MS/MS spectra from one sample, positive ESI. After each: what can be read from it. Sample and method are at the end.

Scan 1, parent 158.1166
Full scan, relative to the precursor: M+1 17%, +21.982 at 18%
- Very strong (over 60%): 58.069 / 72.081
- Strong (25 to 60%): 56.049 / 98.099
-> Ion formula probably C8H16NO2+. Retention 5.7 min.

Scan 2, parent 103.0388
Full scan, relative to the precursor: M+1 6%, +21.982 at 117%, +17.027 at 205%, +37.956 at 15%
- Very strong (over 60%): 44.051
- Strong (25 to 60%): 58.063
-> Composition C4H7O3+; not identified further. May be an in-source fragment. Some main peaks are unassigned, so the spectrum may be mixed. Retention 5.7 min.

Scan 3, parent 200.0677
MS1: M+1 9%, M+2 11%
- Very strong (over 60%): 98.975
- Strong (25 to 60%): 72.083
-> Composition C7H15KNO3+; not identified further. Another ion of the same compound would help confirm this. Some main peaks are unassigned, so the spectrum may be mixed. Retention 5.7 min.

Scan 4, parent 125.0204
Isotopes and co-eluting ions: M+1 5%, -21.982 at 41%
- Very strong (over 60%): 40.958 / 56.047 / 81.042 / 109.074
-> Composition C4H6NaO3+; not identified further. Another ion of the same compound would help confirm this. Some main peaks are unassigned, so the spectrum may be mixed. Retention 5.7 min.

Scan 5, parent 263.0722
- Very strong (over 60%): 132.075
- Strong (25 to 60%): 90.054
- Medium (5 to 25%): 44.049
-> By mass alone: 90.054 C3H8NO2+, 44.049 C2H6N+. The spectrum may be mixed. Retention 5.7 min.

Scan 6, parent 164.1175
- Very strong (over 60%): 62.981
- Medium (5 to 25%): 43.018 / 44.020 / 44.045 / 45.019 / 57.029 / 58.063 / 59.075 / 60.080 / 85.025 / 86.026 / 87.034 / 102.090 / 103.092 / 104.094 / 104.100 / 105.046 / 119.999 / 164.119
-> By mass alone: 60.080 C3H10N+. The spectrum may be mixed. Retention 5.7 min.

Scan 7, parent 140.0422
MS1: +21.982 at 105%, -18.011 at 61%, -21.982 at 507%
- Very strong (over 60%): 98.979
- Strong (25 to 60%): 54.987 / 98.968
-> Composition C3H7N3NaO2+; not identified further. Another ion of the same compound would help confirm this. Some main peaks are unassigned, so the spectrum may be mixed. Retention 5.7 min.

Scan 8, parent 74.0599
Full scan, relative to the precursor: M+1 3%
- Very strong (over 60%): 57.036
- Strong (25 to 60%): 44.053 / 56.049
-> Ion C3H8NO+, likely [M+H]+ of C3H7NO; structure open. Retention 5.7 min.

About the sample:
Sample origin: Homo sapiens
Acquired on: ABI Sciex 6600 TripleTOF
Study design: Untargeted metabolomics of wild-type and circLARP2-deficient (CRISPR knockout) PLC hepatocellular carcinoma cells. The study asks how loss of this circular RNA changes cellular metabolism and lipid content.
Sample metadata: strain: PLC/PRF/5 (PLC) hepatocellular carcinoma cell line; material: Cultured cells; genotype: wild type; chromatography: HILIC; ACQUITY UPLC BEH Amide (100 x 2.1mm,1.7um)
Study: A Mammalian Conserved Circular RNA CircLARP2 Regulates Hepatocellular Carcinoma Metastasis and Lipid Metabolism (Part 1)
